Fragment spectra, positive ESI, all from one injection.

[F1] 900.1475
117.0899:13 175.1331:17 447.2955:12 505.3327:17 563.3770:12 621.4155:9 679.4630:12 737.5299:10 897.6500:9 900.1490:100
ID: No confident match or formula. RT = 9.3 min

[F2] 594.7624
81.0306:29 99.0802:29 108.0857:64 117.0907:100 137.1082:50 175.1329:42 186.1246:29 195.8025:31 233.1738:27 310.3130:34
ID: By mass alone: 117.0907 C6H13O2+, 99.0802 C6H11O+. RT = 9.4 min

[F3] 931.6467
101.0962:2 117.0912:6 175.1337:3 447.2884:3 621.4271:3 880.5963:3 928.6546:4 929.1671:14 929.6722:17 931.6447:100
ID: By mass alone: 117.0912 C6H13O2+, 101.0962 C6H13O+. RT = 9.5 min

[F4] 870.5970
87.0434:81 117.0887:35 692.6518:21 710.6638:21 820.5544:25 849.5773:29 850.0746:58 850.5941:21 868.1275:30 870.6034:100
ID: By mass alone: 87.0434 C4H7O2+. RT = 9.4 min

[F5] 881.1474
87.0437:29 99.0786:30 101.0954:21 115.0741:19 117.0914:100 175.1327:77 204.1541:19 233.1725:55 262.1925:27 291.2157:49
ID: By mass alone: 101.0954 C6H13O+, 87.0437 C4H7O2+. RT = 9.4 min

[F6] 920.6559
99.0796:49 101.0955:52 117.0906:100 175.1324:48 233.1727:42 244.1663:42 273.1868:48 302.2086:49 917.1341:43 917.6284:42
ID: By mass alone: 117.0906 C6H13O2+, 101.0955 C6H13O+. RT = 9.5 min

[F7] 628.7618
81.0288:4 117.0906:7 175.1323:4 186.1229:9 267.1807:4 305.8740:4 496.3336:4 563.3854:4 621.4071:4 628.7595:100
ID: Likely inorganic or metal-containing ion. A better scan would help confirm this. RT = 9.5 min

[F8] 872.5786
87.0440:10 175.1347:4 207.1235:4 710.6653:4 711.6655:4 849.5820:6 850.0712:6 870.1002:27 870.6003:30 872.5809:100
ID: By mass alone: 87.0440 C4H7O2+. RT = 9.4 min

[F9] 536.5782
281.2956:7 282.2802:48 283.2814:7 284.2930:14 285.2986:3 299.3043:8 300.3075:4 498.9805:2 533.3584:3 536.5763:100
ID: Best ion formula, uncertain: C36H74NO+. A better scan would help confirm this. RT = 9.4 min

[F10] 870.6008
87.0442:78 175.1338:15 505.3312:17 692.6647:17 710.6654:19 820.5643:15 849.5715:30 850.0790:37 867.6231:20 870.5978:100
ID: By mass alone: 87.0442 C4H7O2+. RT = 9.4 min

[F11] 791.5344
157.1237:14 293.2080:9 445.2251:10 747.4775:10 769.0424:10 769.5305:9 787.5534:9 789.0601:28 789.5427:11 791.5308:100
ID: No confident match or formula. RT = 9.5 min

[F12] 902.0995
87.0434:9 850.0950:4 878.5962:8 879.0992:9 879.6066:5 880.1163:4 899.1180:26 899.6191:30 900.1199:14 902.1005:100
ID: By mass alone: 87.0434 C4H7O2+. RT = 9.5 min

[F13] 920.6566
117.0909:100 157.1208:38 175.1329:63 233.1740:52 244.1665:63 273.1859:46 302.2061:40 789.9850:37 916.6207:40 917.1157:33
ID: By mass alone: 117.0909 C6H13O2+. RT = 9.5 min

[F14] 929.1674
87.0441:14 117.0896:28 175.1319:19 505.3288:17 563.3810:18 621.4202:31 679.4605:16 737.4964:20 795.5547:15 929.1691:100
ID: By mass alone: 87.0441 C4H7O2+. RT = 9.5 min

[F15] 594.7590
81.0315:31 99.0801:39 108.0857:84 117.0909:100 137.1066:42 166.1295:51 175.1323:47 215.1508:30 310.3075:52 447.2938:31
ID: By mass alone: 137.1066 C8H13N2+, 117.0909 C6H13O2+, 99.0801 C6H11O+. RT = 9.4 min

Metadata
Organism or sample type: Homo sapiens
Instrument: maXis
Preparation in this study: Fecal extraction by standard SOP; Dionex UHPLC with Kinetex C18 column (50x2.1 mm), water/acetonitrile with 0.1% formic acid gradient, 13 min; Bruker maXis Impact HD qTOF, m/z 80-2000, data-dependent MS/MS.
Material: feces
Study: Danone fermentation study
MassIVE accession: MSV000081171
